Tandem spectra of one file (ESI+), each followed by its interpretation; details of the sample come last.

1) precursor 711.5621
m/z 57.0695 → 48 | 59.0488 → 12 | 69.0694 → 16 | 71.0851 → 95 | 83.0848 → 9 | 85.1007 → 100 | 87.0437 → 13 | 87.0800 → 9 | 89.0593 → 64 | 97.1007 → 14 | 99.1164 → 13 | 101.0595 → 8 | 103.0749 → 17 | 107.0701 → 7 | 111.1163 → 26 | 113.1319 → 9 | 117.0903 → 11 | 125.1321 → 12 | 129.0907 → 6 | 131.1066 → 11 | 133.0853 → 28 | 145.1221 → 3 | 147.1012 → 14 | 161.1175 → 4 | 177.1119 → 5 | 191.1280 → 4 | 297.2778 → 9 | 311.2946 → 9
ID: Tentative composition C38H79O11+. Class: Organooxygen compounds. (p = 0.77). RT = 657 s.
Peak assignments: 57.0695 C4H9+; 59.0488 C3H7O+; 69.0694 C5H9+; 71.0851 C5H11+; 83.0848 C6H11+; 85.1007 C6H13+; 87.0437 C4H7O2+; 87.0800 C5H11O+; 97.1007 C7H13+; 99.1164 C7H15+; 101.0595 C5H9O2+; 103.0749 C5H11O2+; 107.0701 C4H11O3+; 111.1163 C8H15+; 113.1319 C8H17+; 117.0903 C6H13O2+; 125.1321 C9H17+; 129.0907 C7H13O2+; 131.1066 C7H15O2+; 147.1012 C7H15O3+; 161.1175 C8H17O3+; 297.2778 C19H37O2+

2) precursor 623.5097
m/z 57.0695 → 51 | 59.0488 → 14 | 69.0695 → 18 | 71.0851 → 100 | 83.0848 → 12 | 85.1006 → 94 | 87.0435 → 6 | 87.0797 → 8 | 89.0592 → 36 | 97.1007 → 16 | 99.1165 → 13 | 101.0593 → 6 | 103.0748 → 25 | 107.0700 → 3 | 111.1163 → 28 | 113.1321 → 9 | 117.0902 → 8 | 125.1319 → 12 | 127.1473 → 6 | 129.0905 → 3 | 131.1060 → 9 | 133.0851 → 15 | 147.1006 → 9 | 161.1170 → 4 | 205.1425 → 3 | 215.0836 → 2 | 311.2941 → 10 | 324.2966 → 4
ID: Tentative composition C34H71O9+. Class: Organooxygen compounds. (p = 0.79). RT = 662 s.
Peak assignments: 57.0695 C4H9+; 59.0488 C3H7O+; 69.0695 C5H9+; 71.0851 C5H11+; 83.0848 C6H11+; 85.1006 C6H13+; 87.0435 C4H7O2+; 87.0797 C5H11O+; 97.1007 C7H13+; 99.1165 C7H15+; 101.0593 C5H9O2+; 103.0748 C5H11O2+; 111.1163 C8H15+; 113.1321 C8H17+; 117.0902 C6H13O2+; 125.1319 C9H17+; 127.1473 C9H19+; 131.1060 C7H15O2+; 147.1006 C7H15O3+; 161.1170 C8H17O3+; 311.2941 C20H39O2+

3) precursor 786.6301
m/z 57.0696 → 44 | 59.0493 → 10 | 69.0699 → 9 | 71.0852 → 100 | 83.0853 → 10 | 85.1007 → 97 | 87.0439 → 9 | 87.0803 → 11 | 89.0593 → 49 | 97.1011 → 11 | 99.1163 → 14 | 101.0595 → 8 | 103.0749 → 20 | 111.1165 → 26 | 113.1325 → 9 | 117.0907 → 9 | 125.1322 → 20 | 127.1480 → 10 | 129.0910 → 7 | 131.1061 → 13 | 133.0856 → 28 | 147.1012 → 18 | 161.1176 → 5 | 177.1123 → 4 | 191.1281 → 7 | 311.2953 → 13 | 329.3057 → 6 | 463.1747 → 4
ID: Ion C41H88NO12+, likely [M+NH4]+ of C41H84O12; structure open. Class: Organooxygen compounds. (p = 0.90). RT = 665 s.
Peak assignments: 57.0696 C4H9+; 59.0493 C3H7O+; 69.0699 C5H9+; 71.0852 C5H11+; 83.0853 C6H11+; 85.1007 C6H13+; 87.0439 C4H7O2+; 87.0803 C5H11O+; 97.1011 C7H13+; 99.1163 C7H15+; 101.0595 C5H9O2+; 103.0749 C5H11O2+; 111.1165 C8H15+; 113.1325 C8H17+; 117.0907 C6H13O2+; 125.1322 C9H17+; 127.1480 C9H19+; 129.0910 C7H13O2+; 131.1061 C7H15O2+; 147.1012 C7H15O3+; 161.1176 C8H17O3+
Chance of each structure for C41H84O12 [M+NH4]+: CCCCCCCCCCCCOCC(C)OCC(C)OCC(C)OCC(C)OCC(C)OCC(C)OCC(C)OCCOCCOCCOCCO (in silico): 0.09; CCCCCCCCCCCCCCOCC(C)OCC(C)OCC(C)OCC(C)OCC(C)OCCOCCOCCOCCOCCOCCO: 0.07; CCCCCCCCCCCCCOCC(C)OCC(C)OCC(C)OCC(C)OCC(C)OCC(C)OCCOCCOCCOCCOCCO: 0.07; none of these: 0.77

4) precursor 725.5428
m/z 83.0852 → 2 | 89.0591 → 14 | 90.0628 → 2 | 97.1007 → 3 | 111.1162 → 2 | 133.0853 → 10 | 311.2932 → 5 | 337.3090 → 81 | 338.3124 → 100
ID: Fragments with one fitting formula: 89.0591 C4H9O2+. RT = 671 s

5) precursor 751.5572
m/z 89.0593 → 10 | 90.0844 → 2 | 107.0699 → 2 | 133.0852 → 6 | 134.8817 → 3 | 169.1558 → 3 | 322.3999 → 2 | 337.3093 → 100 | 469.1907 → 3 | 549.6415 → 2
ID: Fragments with one fitting formula: 89.0593 C4H9O2+. Tentative formulas, best first: C40H79O12+ 0.48. RT = 672 s

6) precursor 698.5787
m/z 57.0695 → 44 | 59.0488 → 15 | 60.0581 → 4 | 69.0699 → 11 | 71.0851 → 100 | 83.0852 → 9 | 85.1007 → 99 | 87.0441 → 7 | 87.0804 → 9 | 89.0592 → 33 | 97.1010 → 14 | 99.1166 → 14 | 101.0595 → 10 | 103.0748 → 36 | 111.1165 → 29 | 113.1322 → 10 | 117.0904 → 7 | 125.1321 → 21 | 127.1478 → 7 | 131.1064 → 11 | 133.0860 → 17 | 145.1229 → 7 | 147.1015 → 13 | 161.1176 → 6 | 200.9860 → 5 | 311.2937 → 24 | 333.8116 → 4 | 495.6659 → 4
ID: Tentatively CCCCCCCCCCCCCCOCC(C)OCC(C)OCC(C)OCC(C)OCC(C)OCCOCCOCCOCCO or a related isomer (C37H76O10, [M+NH4]+). Class: Organooxygen compounds. (p = 0.51). RT = 675 s.
Peak assignments: 57.0695 C4H9+; 59.0488 C3H7O+; 69.0699 C5H9+; 71.0851 C5H11+; 83.0852 C6H11+; 85.1007 C6H13+; 87.0441 C4H7O2+; 87.0804 C5H11O+; 97.1010 C7H13+; 99.1166 C7H15+; 101.0595 C5H9O2+; 103.0748 C5H11O2+; 111.1165 C8H15+; 113.1322 C8H17+; 117.0904 C6H13O2+; 125.1321 C9H17+; 127.1478 C9H19+; 131.1064 C7H15O2+; 147.1015 C7H15O3+; 161.1176 C8H17O3+; 311.2937 C20H39O2+

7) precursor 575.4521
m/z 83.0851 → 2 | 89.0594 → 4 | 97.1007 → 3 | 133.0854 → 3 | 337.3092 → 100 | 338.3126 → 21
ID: Tentative formulas, best first: C32H63O8+ 0.72. Top candidate: [M+H]+ of C32H62O8. RT = 676 s

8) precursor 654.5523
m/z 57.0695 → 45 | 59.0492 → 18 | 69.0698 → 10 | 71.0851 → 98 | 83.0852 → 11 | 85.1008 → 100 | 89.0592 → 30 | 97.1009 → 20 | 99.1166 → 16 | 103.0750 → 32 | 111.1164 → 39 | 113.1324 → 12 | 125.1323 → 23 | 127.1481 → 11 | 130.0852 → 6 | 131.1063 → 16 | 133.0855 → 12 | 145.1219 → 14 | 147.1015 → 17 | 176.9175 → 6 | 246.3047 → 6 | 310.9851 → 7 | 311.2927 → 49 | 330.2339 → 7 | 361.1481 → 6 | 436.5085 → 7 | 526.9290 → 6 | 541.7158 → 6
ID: Tentative composition C35H76NO9+. Class: Organooxygen compounds. (p = 0.68). RT = 677 s.
Peak assignments: 57.0695 C4H9+; 59.0492 C3H7O+; 69.0698 C5H9+; 71.0851 C5H11+; 83.0852 C6H11+; 85.1008 C6H13+; 97.1009 C7H13+; 99.1166 C7H15+; 103.0750 C5H11O2+; 111.1164 C8H15+; 113.1324 C8H17+; 125.1323 C9H17+; 127.1481 C9H19+; 131.1063 C7H15O2+; 145.1219 C8H17O2+; 147.1015 C7H15O3+; 311.2927 C20H39O2+

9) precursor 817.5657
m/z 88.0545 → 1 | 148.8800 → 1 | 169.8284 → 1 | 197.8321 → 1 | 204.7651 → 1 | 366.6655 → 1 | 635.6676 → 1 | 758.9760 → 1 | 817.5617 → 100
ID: The ion is C42H82NaO13+. This ion alone may not settle the call. RT = 684 s

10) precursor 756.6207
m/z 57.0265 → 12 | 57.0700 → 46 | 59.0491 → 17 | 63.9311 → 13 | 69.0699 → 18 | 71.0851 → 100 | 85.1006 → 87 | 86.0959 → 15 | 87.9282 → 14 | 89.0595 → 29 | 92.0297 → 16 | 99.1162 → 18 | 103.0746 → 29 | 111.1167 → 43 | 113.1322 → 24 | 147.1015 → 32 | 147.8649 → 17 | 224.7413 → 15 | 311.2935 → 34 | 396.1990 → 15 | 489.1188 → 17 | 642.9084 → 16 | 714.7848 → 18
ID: Ion C40H86NO11+, likely [M+NH4]+ of C40H82O11; structure open. A better scan would help confirm this. (p = 0.70). RT = 686 s.
Peak assignments: 57.0700 C4H9+; 59.0491 C3H7O+; 69.0699 C5H9+; 71.0851 C5H11+; 85.1006 C6H13+; 99.1162 C7H15+; 103.0746 C5H11O2+; 111.1167 C8H15+; 113.1322 C8H17+; 147.1015 C7H15O3+; 311.2935 C20H39O2+
Chance of each structure for C40H82O11 [M+NH4]+: CCCCCCCCCCOCCOCCOCCOCCOCCOCCOCCOCCOCCOCCOCCCCCCCCCC: 0.18; CCCCCCCCCCCCOCCOCCOCCOCCOCCOCCOCCOCCOCCOCCOCCCCCCCC: 0.04; CCCCCCCCCCCCCOCCOCCOCCOCCOCCOCCOCCOCCOCCOCCOCCCCCCC: 0.03; CCCCCCCCCCCCCCCOCCOCCOCCOCCOCCOCCOCCOCCOCCOCCOCCCCC: 0.03; none of these: 0.72

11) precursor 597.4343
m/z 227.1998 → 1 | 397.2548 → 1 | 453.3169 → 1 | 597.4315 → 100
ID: Tentative composition C32H62NaO8+. (p = 0.52). RT = 695 s.
Peak assignments: 227.1998 C14H27O2+; 397.2548 C20H38NaO6+; 453.3169 C24H46NaO6+ loss of C8H16O2; 597.4315 C32H62NaO8+ (precursor)

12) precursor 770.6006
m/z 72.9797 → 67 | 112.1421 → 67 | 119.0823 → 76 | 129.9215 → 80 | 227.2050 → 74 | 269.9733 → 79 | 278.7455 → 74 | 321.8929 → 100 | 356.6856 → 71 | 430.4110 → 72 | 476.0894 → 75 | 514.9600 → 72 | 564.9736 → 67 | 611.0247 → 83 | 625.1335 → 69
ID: Tentative composition C40H84NO12+. A better scan would help confirm this. RT = 699 s

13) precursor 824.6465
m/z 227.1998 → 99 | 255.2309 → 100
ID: Ion C44H90NO12+, likely [M+NH4]+ of C44H86O12; structure open. A better scan would help confirm this. (p = 0.91). RT = 752 s.
Peak assignments: 227.1998 C14H27O2+; 255.2309 C16H31O2+
Chance of each structure for C44H86O12 [M+NH4]+: CCCCCCCCCCCCCC(=O)OCCOCCOCCOCCOCCOCCOCCOCCOCCOC(=O)CCCCCCCCCCC (in silico): 0.19; none of these: 0.81

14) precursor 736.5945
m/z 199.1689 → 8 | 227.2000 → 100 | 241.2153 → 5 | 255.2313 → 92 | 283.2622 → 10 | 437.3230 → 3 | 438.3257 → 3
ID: Ion C40H82NO10+, likely [M+NH4]+ of C40H78O10; structure open. A better scan would help confirm this. (p = 0.86). RT = 763 s.
Peak assignments: 199.1689 C12H23O2+; 227.2000 C14H27O2+; 241.2153 C15H29O2+; 255.2313 C16H31O2+; 283.2622 C18H35O2+
Chance of each structure for C40H78O10 [M+NH4]+: CCCCCCCCCCCCCC(=O)OCCOCCOCCOCCOCCOCCOCCOC(=O)CCCCCCCCCCC (in silico): 0.15; none of these: 0.85

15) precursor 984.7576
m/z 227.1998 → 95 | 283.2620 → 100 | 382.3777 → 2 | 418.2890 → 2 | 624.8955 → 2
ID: Tentatively CCCCCCCCCCCCCCCC(=O)OCCOCCOCCOCCOCCOCCOCCOCCOCCOCCOCCOCCOC(=O)CCCCCCCCCCC or a related isomer (C52H102O15, [M+NH4]+). Class: Glycerolipids. A better scan would help confirm this. (p = 0.61). RT = 795 s.
Peak assignments: 227.1998 C14H27O2+; 283.2620 C18H35O2+
Chance of each structure for C52H102O15 [M+NH4]+: CCCCCCCCCCCCCCCC(=O)OCCOCCOCCOCCOCCOCCOCCOCCOCCOCCOCCOCCOC(=O)CCCCCCCCCCC: 0.61; none of these: 0.39

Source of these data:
Source given for the study: environmental samples
Acquired on: LTQ Orbitrap Elite
Sample: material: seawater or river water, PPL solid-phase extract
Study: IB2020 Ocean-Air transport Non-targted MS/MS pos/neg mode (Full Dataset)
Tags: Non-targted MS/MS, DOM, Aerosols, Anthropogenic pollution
